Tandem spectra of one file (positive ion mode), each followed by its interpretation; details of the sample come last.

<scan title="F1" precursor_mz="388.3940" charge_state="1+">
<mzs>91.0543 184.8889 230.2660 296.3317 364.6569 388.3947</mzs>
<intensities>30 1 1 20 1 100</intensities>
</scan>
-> [M]+ of C27H50N; a weak lead is N-Benzyldimethylstearyl ammonium, CCCCCCCCCCCCCCCCCC[N+](C)(C)Cc1ccccc1 or something close to it. Class: Benzene and substituted derivatives. (p = 0.59). RT 776 s.
Structure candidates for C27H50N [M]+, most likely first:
N-Benzyldimethylstearyl ammonium, CCCCCCCCCCCCCCCCCC[N+](C)(C)Cc1ccccc1 (0.59)
something else (0.41)
Peak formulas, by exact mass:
m/z 388.3947 precursor
m/z 296.3317 C20H42N+ (loss of C7H8)
m/z 91.0543 C7H7+

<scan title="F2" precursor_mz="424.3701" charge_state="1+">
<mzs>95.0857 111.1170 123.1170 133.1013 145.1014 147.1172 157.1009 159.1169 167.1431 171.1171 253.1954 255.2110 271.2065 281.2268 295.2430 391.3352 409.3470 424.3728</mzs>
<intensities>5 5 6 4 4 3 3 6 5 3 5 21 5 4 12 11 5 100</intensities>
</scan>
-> Fragments with one fitting formula: 171.1171 C13H15+, 167.1431 C11H19O+, 159.1169 C12H15+, 157.1009 C12H13+, 147.1172 C11H15+, 145.1014 C11H13+, 133.1013 C10H13+, 123.1170 C9H15+, 111.1170 C8H15+, 95.0857 C7H11+. No confident formula. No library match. RT 780 s.

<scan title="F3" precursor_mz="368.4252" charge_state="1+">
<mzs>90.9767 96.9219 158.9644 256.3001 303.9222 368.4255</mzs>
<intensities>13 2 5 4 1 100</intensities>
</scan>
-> Best ion formula, uncertain: C25H54N+. RT 785 s.

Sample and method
Source given for the study: environmental samples
Instrument: Q Exactive
Sample: material: aerosol filter extract
Project: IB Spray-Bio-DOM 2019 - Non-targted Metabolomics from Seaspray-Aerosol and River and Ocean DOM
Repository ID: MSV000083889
